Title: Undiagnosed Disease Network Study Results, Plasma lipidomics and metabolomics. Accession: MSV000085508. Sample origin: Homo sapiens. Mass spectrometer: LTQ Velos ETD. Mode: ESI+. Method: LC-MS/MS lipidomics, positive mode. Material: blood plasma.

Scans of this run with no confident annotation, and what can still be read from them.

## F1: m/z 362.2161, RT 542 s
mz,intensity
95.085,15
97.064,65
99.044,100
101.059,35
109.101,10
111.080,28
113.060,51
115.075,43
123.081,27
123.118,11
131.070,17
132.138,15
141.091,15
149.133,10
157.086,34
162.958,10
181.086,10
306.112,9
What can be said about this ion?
C17H32NO7+; most likely C17H28O7 as [M+NH4]+. No structure assigned.
Fragment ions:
95.085 C7H11+
97.064 C6H9O+
99.044 C5H7O2+
101.059 C5H9O2+
109.101 C8H13+
111.080 C7H11O+
113.060 C6H9O2+
115.075 C6H11O2+
123.081 C8H11O+
131.070 C6H11O3+
141.091 C8H13O2+
149.133 C11H17+
157.086 C8H13O3+
181.086 C10H13O3+ (C7H19NO4 lost)

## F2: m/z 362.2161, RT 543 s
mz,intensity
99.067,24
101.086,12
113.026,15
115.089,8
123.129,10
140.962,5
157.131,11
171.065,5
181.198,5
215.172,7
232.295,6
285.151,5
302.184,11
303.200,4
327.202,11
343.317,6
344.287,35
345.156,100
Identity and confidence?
The ion is C17H32NO7+. This scan alone may not settle the call.

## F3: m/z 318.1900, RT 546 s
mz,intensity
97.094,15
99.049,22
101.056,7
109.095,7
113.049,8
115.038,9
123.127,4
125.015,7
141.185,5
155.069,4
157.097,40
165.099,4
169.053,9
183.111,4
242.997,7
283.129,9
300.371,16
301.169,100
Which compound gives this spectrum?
The ion is C15H28NO6+. This scan alone may not settle the call. Some main peaks are unassigned, so the spectrum may be mixed.

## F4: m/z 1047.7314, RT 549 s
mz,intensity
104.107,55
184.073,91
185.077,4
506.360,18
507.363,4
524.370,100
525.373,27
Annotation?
The ion is C52H109N2O14P2+. Likely class: Glycerophospholipids.
Fragment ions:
104.107 C5H14NO+
184.073 C5H15NO4P+

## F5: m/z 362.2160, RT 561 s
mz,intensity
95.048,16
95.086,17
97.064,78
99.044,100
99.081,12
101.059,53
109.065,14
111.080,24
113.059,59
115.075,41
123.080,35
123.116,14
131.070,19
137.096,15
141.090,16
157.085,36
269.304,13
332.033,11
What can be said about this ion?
C17H32NO7+; most likely C17H28O7 as [M+NH4]+. No structure assigned.
Fragment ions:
95.048 C6H7O+
95.086 C7H11+
97.064 C6H9O+
99.044 C5H7O2+
99.081 C6H11O+
101.059 C5H9O2+
109.065 C7H9O+
111.080 C7H11O+
113.059 C6H9O2+
115.075 C6H11O2+
123.080 C8H11O+
123.116 C9H15+
131.070 C6H11O3+
137.096 C9H13O+
141.090 C8H13O2+
157.085 C8H13O3+

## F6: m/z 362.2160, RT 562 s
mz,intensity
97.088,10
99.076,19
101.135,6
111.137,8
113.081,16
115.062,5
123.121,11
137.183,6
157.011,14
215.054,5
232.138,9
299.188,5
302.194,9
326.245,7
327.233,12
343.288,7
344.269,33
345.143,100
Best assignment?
The ion is C17H32NO7+. This scan alone may not settle the call.

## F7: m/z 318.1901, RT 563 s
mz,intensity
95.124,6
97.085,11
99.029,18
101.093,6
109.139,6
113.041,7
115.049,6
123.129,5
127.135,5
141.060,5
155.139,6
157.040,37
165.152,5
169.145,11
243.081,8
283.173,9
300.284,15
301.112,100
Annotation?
The ion is C15H28NO6+. This scan alone may not settle the call. Some main peaks are unassigned, so the spectrum may be mixed.

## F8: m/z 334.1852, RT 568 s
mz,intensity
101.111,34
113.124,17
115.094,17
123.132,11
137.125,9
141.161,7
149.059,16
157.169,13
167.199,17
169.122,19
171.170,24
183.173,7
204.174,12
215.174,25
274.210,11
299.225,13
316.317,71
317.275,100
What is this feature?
By mass alone: 169.122 C10H17O2+, 157.169 C9H21N2+. No confident formula. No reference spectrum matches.

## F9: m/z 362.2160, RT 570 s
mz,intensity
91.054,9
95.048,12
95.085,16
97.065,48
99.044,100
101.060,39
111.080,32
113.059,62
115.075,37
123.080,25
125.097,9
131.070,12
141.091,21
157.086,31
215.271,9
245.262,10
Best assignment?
C17H32NO7+; most likely C17H28O7 as [M+NH4]+. No structure assigned.
Fragment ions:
91.054 C7H7+
95.048 C6H7O+
95.085 C7H11+
97.065 C6H9O+
99.044 C5H7O2+
101.060 C5H9O2+
111.080 C7H11O+
113.059 C6H9O2+
115.075 C6H11O2+
123.080 C8H11O+
131.070 C6H11O3+
141.091 C8H13O2+
157.086 C8H13O3+

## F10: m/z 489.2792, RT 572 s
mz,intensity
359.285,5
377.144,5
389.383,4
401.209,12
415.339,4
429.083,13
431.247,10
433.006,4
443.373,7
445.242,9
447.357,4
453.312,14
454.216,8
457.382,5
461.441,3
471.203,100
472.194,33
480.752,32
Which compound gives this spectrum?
Ion formula probably C26H42NaO7+. This scan alone may not settle the call.

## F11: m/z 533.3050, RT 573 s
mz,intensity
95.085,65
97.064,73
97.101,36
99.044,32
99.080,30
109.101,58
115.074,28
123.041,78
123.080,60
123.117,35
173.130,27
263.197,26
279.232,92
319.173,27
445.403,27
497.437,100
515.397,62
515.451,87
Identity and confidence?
By mass alone: 123.117 C9H15+, 123.080 C8H11O+, 109.101 C8H13+, 99.044 C5H7O2+, 97.101 C7H13+, 97.064 C6H9O+, 95.085 C7H11+. No confident formula. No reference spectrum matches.

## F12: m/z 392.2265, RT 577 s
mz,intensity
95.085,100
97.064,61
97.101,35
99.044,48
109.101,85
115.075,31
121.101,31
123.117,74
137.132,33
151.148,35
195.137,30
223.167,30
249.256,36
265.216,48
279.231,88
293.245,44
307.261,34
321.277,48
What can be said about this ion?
Ion formula probably C18H34NO8+. This spectrum alone may not be enough to confirm it.
Fragment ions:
95.085 C7H11+
97.064 C6H9O+
97.101 C7H13+
99.044 C5H7O2+
109.101 C8H13+
115.075 C6H11O2+
121.101 C9H13+
123.117 C9H15+
137.132 C10H17+
151.148 C11H19+
195.137 C12H19O2+ (C6H15NO6 lost)
265.216 C17H29O2+ (CH5NO6 lost)

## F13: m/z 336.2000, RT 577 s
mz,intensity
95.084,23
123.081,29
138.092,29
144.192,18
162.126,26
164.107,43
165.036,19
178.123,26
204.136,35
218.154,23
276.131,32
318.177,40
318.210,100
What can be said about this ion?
By mass alone: 164.107 C10H14NO+, 123.081 C8H11O+. No confident formula. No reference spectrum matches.

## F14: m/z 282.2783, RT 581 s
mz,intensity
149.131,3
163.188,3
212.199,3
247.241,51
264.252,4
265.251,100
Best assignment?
The ion is C18H36NO+. This scan alone may not settle the call.
Fragment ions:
247.241 C18H31+ (H2O + NH3 lost)
265.251 C18H33O+ (NH3 lost)

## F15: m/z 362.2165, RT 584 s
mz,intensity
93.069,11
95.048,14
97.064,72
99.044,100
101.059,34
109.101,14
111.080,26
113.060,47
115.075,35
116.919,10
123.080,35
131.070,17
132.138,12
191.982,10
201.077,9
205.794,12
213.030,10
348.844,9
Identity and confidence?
C17H32NO7+; most likely C17H28O7 as [M+NH4]+. No structure assigned.
Fragment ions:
93.069 C7H9+
95.048 C6H7O+
97.064 C6H9O+
99.044 C5H7O2+
101.059 C5H9O2+
109.101 C8H13+
111.080 C7H11O+
113.060 C6H9O2+
115.075 C6H11O2+
123.080 C8H11O+
131.070 C6H11O3+
